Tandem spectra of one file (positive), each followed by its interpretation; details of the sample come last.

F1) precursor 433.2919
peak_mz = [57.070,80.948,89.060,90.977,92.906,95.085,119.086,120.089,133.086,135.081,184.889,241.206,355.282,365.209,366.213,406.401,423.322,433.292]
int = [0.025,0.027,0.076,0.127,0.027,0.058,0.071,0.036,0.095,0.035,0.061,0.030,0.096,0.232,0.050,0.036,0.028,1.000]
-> Best ion formula, uncertain: C24H42NaO5+. Another ion of the same compound would help confirm this. RT = 6.5 min

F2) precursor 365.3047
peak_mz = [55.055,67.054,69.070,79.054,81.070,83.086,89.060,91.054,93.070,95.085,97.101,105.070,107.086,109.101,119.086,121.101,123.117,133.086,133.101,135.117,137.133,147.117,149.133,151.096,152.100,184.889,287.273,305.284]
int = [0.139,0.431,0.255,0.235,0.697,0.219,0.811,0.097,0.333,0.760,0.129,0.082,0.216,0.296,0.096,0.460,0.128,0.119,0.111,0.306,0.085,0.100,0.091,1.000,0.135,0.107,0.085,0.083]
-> The ion is C23H41O3+. RT = 6.6 min.
Peaks:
  305.284: C21H37O+
  287.273: C21H35+
  149.133: C11H17+
  147.117: C11H15+
  137.133: C10H17+
  135.117: C10H15+
  133.101: C10H13+
  123.117: C9H15+
  121.101: C9H13+
  119.086: C9H11+
  109.101: C8H13+
  107.086: C8H11+
  105.070: C8H9+
  97.101: C7H13+
  95.085: C7H11+
  93.070: C7H9+
  91.054: C7H7+
  83.086: C6H11+
  81.070: C6H9+
  79.054: C6H7+
  69.070: C5H9+
  67.054: C5H7+
  55.055: C4H7+

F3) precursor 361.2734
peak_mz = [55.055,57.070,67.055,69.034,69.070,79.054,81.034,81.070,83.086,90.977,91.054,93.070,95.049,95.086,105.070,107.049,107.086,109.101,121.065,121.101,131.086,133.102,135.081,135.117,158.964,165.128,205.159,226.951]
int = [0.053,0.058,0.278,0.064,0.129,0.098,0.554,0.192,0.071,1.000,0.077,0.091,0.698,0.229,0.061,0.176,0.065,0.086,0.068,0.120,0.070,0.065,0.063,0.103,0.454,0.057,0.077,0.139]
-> The ion is C23H37O3+. RT = 6.5 min.
Peaks:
  205.159: C14H21O+
  165.128: C11H17O+
  135.117: C10H15+
  135.081: C9H11O+
  133.102: C10H13+
  131.086: C10H11+
  121.101: C9H13+
  121.065: C8H9O+
  109.101: C8H13+
  107.086: C8H11+
  107.049: C7H7O+
  105.070: C8H9+
  95.086: C7H11+
  95.049: C6H7O+
  93.070: C7H9+
  91.054: C7H7+
  83.086: C6H11+
  81.070: C6H9+
  81.034: C5H5O+
  79.054: C6H7+
  69.070: C5H9+
  69.034: C4H5O+
  67.055: C5H7+
  57.070: C4H9+
  55.055: C4H7+

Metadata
Organism: Homo sapiens
Mass spectrometer: Q Exactive
Preparation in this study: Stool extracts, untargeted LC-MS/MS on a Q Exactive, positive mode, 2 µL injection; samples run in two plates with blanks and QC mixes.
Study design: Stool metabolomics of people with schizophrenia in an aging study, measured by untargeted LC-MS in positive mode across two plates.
Method: positive mode, Q Exactive
Material: stool
Clinical group: schizophrenia
Project: Schizophrenia and aging study
Accession: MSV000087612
